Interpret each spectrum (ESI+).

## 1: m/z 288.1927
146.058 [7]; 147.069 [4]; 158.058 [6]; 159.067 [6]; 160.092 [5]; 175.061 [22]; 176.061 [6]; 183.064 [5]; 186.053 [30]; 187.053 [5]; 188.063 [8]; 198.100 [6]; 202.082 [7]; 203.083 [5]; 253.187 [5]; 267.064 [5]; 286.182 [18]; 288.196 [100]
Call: Tentative composition C18H26NO2+. RT 451 s.

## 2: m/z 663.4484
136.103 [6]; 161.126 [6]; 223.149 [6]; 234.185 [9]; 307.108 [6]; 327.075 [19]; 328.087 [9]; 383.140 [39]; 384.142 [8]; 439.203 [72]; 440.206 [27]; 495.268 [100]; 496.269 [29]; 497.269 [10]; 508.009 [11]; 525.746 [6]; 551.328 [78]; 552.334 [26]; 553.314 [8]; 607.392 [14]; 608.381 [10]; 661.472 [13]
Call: [M+H]+ of C42H63O4P, probably Tris(2,4-di-tert-butylphenyl)phosphate, CC(C)(C)c1ccc(OP(=O)(Oc2ccc(C(C)(C)C)cc2C(C)(C)C)Oc2ccc(C(C)(C)C)cc2C(C)(C)C)c(C(C)(C)C)c1. Class: Organic phosphoric acids and derivatives. RT 451 s.
Candidates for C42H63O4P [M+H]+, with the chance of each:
Tris(2,4-di-tert-butylphenyl)phosphate, CC(C)(C)c1ccc(OP(=O)(Oc2ccc(C(C)(C)C)cc2C(C)(C)C)Oc2ccc(C(C)(C)C)cc2C(C)(C)C)c(C(C)(C)C)c1 (81%)
none of these (19%)
Annotated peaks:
m/z 223.149 C17H19+
m/z 327.075 C18H16O4P+
m/z 383.140 C22H24O4P+
m/z 439.203 C26H32O4P+
m/z 495.268 C30H40O4P+
m/z 551.328 C34H48O4P+
m/z 607.392 C38H56O4P+

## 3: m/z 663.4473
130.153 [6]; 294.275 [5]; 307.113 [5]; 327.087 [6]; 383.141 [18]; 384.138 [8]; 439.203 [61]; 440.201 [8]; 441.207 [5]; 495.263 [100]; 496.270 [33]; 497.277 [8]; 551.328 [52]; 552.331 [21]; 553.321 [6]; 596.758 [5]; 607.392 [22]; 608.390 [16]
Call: [M+H]+ of C42H63O4P, probably Tris(2,4-di-tert-butylphenyl)phosphate, CC(C)(C)c1ccc(OP(=O)(Oc2ccc(C(C)(C)C)cc2C(C)(C)C)Oc2ccc(C(C)(C)C)cc2C(C)(C)C)c(C(C)(C)C)c1. Class: Organic phosphoric acids and derivatives. RT 453 s.
Candidates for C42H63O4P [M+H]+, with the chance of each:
Tris(2,4-di-tert-butylphenyl)phosphate, CC(C)(C)c1ccc(OP(=O)(Oc2ccc(C(C)(C)C)cc2C(C)(C)C)Oc2ccc(C(C)(C)C)cc2C(C)(C)C)c(C(C)(C)C)c1 (83%)
none of these (17%)
Annotated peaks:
m/z 383.141 C22H24O4P+
m/z 439.203 C26H32O4P+
m/z 495.263 C30H40O4P+
m/z 497.277 C30H42O4P+
m/z 551.328 C34H48O4P+
m/z 607.392 C38H56O4P+

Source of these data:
Sample origin: Pseudomonas aeruginosa
MS platform: microTOF LC
Extract: ethyl acetate/methanol
Genotype: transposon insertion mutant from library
Strain: PA14
Study: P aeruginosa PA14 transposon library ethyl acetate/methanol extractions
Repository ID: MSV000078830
